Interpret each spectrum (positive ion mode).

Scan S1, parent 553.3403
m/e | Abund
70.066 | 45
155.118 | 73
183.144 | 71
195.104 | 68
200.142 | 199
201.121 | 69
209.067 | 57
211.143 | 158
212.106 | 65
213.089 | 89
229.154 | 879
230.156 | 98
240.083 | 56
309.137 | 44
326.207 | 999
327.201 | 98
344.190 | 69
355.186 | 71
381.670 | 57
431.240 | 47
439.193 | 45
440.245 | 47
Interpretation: [M+H]+ of C26H44N6O7; a weak lead is CCC(C)C(NC(=O)C(N)CC(N)=O)C(=O)N1CCCC1C(=O)N1CCCC1C(=O)NC(CC(C)C)C(=O)O or something close to it. Class: Polypeptides. A better scan would help confirm this. tR 159 s.
Chance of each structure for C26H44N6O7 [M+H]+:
- CCC(C)C(NC(=O)C(N)CC(N)=O)C(=O)N1CCCC1C(=O)N1CCCC1C(=O)NC(CC(C)C)C(=O)O (0.28)
- CCC(C)C(NC(=O)C1CCCN1C(=O)C1CCCN1C(=O)C(NC(=O)C(N)CC(N)=O)C(C)CC)C(=O)O (in silico) (0.08)
- not listed (0.64)
Peaks:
- 70.066 C4H8N+
- 155.118 C8H15N2O+
- 200.142 C14H18N+
- 212.106 C14H14NO+
- 229.154 C11H21N2O3+
- 309.137 C10H21N4O7+
- 344.190 C14H26N5O5+
- 355.186 C17H27N2O6+ loss of C9H18N4O
- 439.193 C18H27N6O7+ loss of C8H18

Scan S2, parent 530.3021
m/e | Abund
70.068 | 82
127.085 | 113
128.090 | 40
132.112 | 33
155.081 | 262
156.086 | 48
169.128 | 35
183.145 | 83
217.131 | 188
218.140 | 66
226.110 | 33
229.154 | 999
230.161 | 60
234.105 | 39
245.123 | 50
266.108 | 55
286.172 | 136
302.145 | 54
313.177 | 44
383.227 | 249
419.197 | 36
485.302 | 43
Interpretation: [M+H]+ of C27H39N5O6; a weak lead is CCC(C)C(NC(=O)C1CCCN1C(=O)CNC(=O)C1CCCN1C(=O)C(N)Cc1ccccc1)C(=O)O or something close to it. Class: Polypeptides. A better scan would help confirm this. tR 160 s.
Chance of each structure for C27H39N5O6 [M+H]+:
- CCC(C)C(NC(=O)C1CCCN1C(=O)CNC(=O)C1CCCN1C(=O)C(N)Cc1ccccc1)C(=O)O (0.33)
- CC(C)CC(NC(=O)C1CCCN1C(=O)CNC(=O)C1CCCN1C(=O)C(N)Cc1ccccc1)C(=O)O (in silico) (0.07)
- CCC(C)C(NC(=O)C1CCCN1C(=O)C(Cc1ccccc1)NC(=O)C1CCCN1C(=O)CN)C(=O)O (0.03)
- not listed (0.57)
Peaks:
- 155.081 C7H11N2O2+
- 229.154 C11H21N2O3+
- 230.161 C9H20N5O2+
- 245.123 C9H17N4O4+
- 266.108 C7H16N5O6+
- 286.172 C8H24N5O6+
- 302.145 C11H20N5O5+

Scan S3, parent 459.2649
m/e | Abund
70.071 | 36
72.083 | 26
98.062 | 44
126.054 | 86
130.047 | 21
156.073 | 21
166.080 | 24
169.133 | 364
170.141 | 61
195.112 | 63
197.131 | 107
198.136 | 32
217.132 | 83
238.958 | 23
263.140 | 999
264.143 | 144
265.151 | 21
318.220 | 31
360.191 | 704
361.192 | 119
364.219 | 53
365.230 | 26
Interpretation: Likely formula C24H34N4O5 ([M+H]+, ion C24H35N4O5+). A better scan would help confirm this. tR 162 s.
Chance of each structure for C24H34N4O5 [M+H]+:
- CC(C)C(N)C(=O)N1CCCC1C(=O)N1CCCC1C(=O)NC(Cc1ccccc1)C(=O)O (in silico) (0.08)
- CC(C)C(N)C(=O)N1CCCC1C(=O)NC(Cc1ccccc1)C(=O)N1CCCC1C(=O)O (in silico) (0.03)
- CC(C)C(NC(=O)C1CCCN1)C(=O)N1CCCC1C(=O)NC(Cc1ccccc1)C(=O)O (in silico) (0.03)
- not listed (0.86)
Peaks:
- 98.062 C5H8NO+
- 126.054 C6H8NO2+
- 169.133 C9H17N2O+
- 195.112 C10H15N2O2+
- 217.132 C13H17N2O+
- 263.140 C14H19N2O3+ loss of C10H16N2O2
- 360.191 C19H26N3O4+ loss of C5H9NO
- 364.219 C19H30N3O4+ loss of C5H5NO

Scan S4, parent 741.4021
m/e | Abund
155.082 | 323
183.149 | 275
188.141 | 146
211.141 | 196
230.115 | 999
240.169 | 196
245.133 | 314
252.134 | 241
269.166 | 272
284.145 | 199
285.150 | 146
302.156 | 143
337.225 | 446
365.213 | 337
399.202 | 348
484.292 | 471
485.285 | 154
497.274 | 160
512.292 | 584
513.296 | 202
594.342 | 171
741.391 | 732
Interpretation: [M+H]+ of C36H52N8O9; a weak lead is CCC(C)C(NC(=O)C1CCCN1C(=O)CNC(=O)C1CCCN1C(=O)C(N)Cc1ccccc1)C(=O)N1CCCC1C(=O)NC(CC(N)=O)C(=O)O or something close to it. tR 163 s.
Chance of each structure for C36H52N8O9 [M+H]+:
- CCC(C)C(NC(=O)C1CCCN1C(=O)CNC(=O)C1CCCN1C(=O)C(N)Cc1ccccc1)C(=O)N1CCCC1C(=O)NC(CC(N)=O)C(=O)O (0.60)
- CC(C)CC(NC(=O)C1CCCN1C(=O)CNC(=O)C1CCCN1C(=O)C(N)Cc1ccccc1)C(=O)N1CCCC1C(=O)NC(CC(N)=O)C(=O)O (in silico) (0.03)
- not listed (0.37)
Peaks:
- 155.082 C7H11N2O2+
- 183.149 C10H19N2O+
- 252.134 C12H18N3O3+
- 741.391 C36H53N8O9+ precursor

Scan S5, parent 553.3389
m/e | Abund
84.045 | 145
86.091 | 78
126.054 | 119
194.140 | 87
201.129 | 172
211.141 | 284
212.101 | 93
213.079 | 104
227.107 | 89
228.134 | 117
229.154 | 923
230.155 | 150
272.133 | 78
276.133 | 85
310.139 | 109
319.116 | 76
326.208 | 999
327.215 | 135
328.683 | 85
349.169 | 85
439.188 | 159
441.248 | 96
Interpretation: [M+H]+ of C26H44N6O7; a weak lead is CCC(C)C(NC(=O)C(N)CC(N)=O)C(=O)N1CCCC1C(=O)N1CCCC1C(=O)NC(CC(C)C)C(=O)O or something close to it. A better scan would help confirm this. tR 163 s.
Chance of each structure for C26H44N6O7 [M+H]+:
- CCC(C)C(NC(=O)C(N)CC(N)=O)C(=O)N1CCCC1C(=O)N1CCCC1C(=O)NC(CC(C)C)C(=O)O (0.25)
- CCC(C)C(NC(=O)C1CCCN1C(=O)C1CCCN1C(=O)C(NC(=O)C(N)CC(N)=O)C(C)CC)C(=O)O (in silico) (0.07)
- not listed (0.68)
Peaks:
- 84.045 C4H6NO+
- 201.129 C14H17O+
- 211.141 C6H19N4O4+
- 228.134 C10H18N3O3+
- 229.154 C11H21N2O3+
- 319.116 C17H19O6+
- 349.169 C13H25N4O7+

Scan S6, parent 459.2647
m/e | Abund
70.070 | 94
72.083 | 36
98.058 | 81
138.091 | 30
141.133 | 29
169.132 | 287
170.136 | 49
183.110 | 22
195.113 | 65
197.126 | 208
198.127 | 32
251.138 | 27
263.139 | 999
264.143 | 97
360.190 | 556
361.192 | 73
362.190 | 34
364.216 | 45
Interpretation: Likely formula C24H34N4O5 ([M+H]+, ion C24H35N4O5+). Class: Polypeptides. A better scan would help confirm this. tR 164 s.
Chance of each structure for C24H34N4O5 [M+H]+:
- CC(C)C(N)C(=O)N1CCCC1C(=O)N1CCCC1C(=O)NC(Cc1ccccc1)C(=O)O (in silico) (0.16)
- not listed (0.84)
Peaks:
- 169.132 C9H17N2O+
- 195.113 C10H15N2O2+
- 197.126 C5H17N4O4+
- 263.139 C14H19N2O3+ loss of C10H16N2O2
- 360.190 C19H26N3O4+ loss of C5H9NO

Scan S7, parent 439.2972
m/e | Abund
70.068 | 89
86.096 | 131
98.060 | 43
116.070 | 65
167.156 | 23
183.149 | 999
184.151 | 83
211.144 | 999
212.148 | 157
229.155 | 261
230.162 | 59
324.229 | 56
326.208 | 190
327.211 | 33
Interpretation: Likely formula C22H38N4O5 ([M+H]+, ion C22H39N4O5+). Class: Polypeptides. A better scan would help confirm this. tR 166 s.
Peaks:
- 86.096 C5H12N+
- 98.060 C5H8NO+
- 116.070 C5H10NO2+
- 183.149 C10H19N2O+
- 211.144 C11H19N2O2+
- 229.155 C11H21N2O3+
- 324.229 C17H30N3O3+ loss of C5H9NO2

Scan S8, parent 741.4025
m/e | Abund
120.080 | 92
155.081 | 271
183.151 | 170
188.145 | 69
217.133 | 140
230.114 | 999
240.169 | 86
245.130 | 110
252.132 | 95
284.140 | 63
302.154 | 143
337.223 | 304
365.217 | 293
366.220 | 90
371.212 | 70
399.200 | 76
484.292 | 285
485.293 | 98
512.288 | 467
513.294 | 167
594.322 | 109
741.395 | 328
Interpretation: [M+H]+ of C36H52N8O9; a weak lead is CCC(C)C(NC(=O)C1CCCN1C(=O)CNC(=O)C1CCCN1C(=O)C(N)Cc1ccccc1)C(=O)N1CCCC1C(=O)NC(CC(N)=O)C(=O)O or something close to it. A better scan would help confirm this. tR 166 s.
Chance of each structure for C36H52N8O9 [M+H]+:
- CCC(C)C(NC(=O)C1CCCN1C(=O)CNC(=O)C1CCCN1C(=O)C(N)Cc1ccccc1)C(=O)N1CCCC1C(=O)NC(CC(N)=O)C(=O)O (0.56)
- not listed (0.44)
Peaks:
- 120.080 C8H10N+
- 155.081 C7H11N2O2+
- 183.151 C10H19N2O+
- 188.145 C13H18N+
- 217.133 C13H17N2O+
- 741.395 C36H53N8O9+ precursor

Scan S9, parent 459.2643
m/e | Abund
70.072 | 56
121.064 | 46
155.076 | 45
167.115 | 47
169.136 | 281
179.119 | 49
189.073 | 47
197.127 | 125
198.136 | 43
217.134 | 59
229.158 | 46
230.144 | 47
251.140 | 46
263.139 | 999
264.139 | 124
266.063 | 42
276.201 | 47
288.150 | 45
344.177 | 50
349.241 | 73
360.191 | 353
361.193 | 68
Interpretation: Likely formula C24H34N4O5 ([M+H]+, ion C24H35N4O5+). Class: Polypeptides. A better scan would help confirm this. tR 166 s.
Chance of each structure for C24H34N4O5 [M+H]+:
- CC(C)C(N)C(=O)N1CCCC1C(=O)N1CCCC1C(=O)NC(Cc1ccccc1)C(=O)O (in silico) (0.16)
- not listed (0.84)
Peaks:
- 121.064 C8H9O+
- 167.115 C4H15N4O3+
- 179.119 C10H15N2O+
- 197.127 C10H17N2O2+
- 217.134 C13H17N2O+
- 229.158 C16H21O+
- 263.139 C14H19N2O3+ loss of C10H16N2O2
- 264.139 C18H18NO+ loss of C6H17N3O4
- 344.177 C22H22N3O+ loss of C2H13NO4
- 360.191 C19H26N3O4+ loss of C5H9NO

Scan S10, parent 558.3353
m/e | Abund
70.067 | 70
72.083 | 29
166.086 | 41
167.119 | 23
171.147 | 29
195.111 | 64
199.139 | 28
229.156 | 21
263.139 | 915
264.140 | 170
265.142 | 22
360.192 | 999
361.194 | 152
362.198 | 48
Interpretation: Likely CC(C)C(N)C(=O)NC(C(=O)N1CCCC1C(=O)N1CCCC1C(=O)NC(Cc1ccccc1)C(=O)O)C(C)C or a close isomer (C29H43N5O6, [M+H]+). Class: Polypeptides. tR 168 s.
Chance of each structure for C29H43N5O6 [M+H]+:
- CC(C)C(N)C(=O)NC(C(=O)N1CCCC1C(=O)N1CCCC1C(=O)NC(Cc1ccccc1)C(=O)O)C(C)C (0.79)
- not listed (0.21)
Peaks:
- 70.067 C4H8N+
- 166.086 C9H12NO2+
- 263.139 C14H19N2O3+
- 360.192 C19H26N3O4+ loss of C10H18N2O2

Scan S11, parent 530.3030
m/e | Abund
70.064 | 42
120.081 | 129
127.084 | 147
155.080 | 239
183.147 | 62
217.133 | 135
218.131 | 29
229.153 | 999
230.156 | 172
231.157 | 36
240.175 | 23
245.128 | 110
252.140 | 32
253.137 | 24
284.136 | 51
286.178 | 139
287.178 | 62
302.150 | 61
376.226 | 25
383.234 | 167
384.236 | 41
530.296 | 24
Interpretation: [M+H]+ of C27H39N5O6; a weak lead is CCC(C)C(NC(=O)C1CCCN1C(=O)C(Cc1ccccc1)NC(=O)C1CCCN1C(=O)CN)C(=O)O or something close to it. Class: Polypeptides. tR 168 s.
Chance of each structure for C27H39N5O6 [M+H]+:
- CCC(C)C(NC(=O)C1CCCN1C(=O)C(Cc1ccccc1)NC(=O)C1CCCN1C(=O)CN)C(=O)O (0.22)
- CC(C)CC(NC(=O)C1CCCN1C(=O)C(Cc1ccccc1)NC(=O)C1CCCN1C(=O)CN)C(=O)O (0.17)
- CCC(C)C(NC(=O)C1CCCN1C(=O)C(Cc1ccccc1)NC(=O)CNC(=O)C1CCCN1)C(=O)O (in silico) (0.03)
- not listed (0.58)
Peaks:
- 70.064 C4H8N+
- 120.081 C8H10N+
- 155.080 C7H11N2O2+
- 217.133 C13H17N2O+
- 229.153 C11H21N2O3+
- 245.128 C14H17N2O2+
- 302.150 C16H20N3O3+
- 383.234 C23H31N2O3+ loss of C4H9N3O3
- 530.296 C27H40N5O6+ precursor

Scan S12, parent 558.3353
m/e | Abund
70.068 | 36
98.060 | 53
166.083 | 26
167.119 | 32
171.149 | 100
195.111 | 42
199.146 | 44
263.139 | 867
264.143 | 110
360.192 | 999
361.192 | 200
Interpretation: Likely CC(C)C(N)C(=O)NC(C(=O)N1CCCC1C(=O)N1CCCC1C(=O)NC(Cc1ccccc1)C(=O)O)C(C)C or a close isomer (C29H43N5O6, [M+H]+). Class: Polypeptides. tR 170 s.
Chance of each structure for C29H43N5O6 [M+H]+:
- CC(C)C(N)C(=O)NC(C(=O)N1CCCC1C(=O)N1CCCC1C(=O)NC(Cc1ccccc1)C(=O)O)C(C)C (0.79)
- not listed (0.21)
Peaks:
- 98.060 C5H8NO+
- 171.149 C9H19N2O+
- 199.146 C10H19N2O2+
- 263.139 C14H19N2O3+
- 360.192 C19H26N3O4+ loss of C10H18N2O2

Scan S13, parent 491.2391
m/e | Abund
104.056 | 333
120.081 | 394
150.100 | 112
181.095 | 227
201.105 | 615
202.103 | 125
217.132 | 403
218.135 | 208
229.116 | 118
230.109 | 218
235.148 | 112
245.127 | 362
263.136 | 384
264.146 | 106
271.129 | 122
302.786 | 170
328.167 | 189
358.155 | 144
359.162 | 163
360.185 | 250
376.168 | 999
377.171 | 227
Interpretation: Tentative composition C24H35N4O5S+. A better scan would help confirm this. tR 170 s.
Peaks:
- 120.081 C8H10N+
- 181.095 C9H13N2O2+
- 201.105 C9H17N2OS+
- 229.116 C10H17N2O4+
- 360.185 C17H30NO5S+ loss of C7H5N3

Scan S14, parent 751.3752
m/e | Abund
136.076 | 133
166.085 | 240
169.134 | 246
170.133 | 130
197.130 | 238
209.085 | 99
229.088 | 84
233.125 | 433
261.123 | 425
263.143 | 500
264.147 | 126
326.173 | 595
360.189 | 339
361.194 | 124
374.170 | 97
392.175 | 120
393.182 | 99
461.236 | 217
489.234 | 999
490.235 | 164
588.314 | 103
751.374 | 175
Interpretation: Likely CC(C)C(NC(=O)C1CCCN1C(=O)C(N)Cc1ccc(O)cc1)C(=O)NC(CCC(=O)O)C(=O)N1CCCC1C(=O)NC(Cc1ccccc1)C(=O)O or a close isomer (C38H50N6O10, [M+H]+). tR 171 s.
Chance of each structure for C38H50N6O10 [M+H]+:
- CC(C)C(NC(=O)C1CCCN1C(=O)C(N)Cc1ccc(O)cc1)C(=O)NC(CCC(=O)O)C(=O)N1CCCC1C(=O)NC(Cc1ccccc1)C(=O)O (0.71)
- not listed (0.29)
Peaks:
- 136.076 C8H10NO+
- 166.085 C9H12NO2+
- 169.134 C9H17N2O+
- 197.130 C10H17N2O2+
- 233.125 C8H17N4O4+
- 261.123 C14H17N2O3+
- 263.143 C19H19O+
- 751.374 C38H51N6O10+ precursor

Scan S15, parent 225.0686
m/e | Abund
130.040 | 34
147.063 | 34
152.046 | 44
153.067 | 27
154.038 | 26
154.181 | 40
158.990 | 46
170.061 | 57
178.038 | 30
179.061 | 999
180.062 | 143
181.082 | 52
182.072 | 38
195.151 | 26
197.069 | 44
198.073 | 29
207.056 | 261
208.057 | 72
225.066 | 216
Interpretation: Likely phenazine-1-carboxylic acid, O=C(O)c1cccc2nc3ccccc3nc12 (C13H8N2O2, [M+H]+). A better scan would help confirm this. tR 171 s.
Chance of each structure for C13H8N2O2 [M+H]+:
- phenazine-1-carboxylic acid, O=C(O)c1cccc2nc3ccccc3nc12 (0.80)
- not listed (0.20)
Peaks:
- 170.061 C11H8NO+ loss of C2HNO
- 179.061 C12H7N2+ loss of CH2O2
- 197.069 C12H9N2O+ loss of CO
- 207.056 C13H7N2O+ loss of H2O
- 225.066 C13H9N2O2+ precursor

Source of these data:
Organism or sample type: Pseudomonas aeruginosa
Instrument: microTOF LC
Preparation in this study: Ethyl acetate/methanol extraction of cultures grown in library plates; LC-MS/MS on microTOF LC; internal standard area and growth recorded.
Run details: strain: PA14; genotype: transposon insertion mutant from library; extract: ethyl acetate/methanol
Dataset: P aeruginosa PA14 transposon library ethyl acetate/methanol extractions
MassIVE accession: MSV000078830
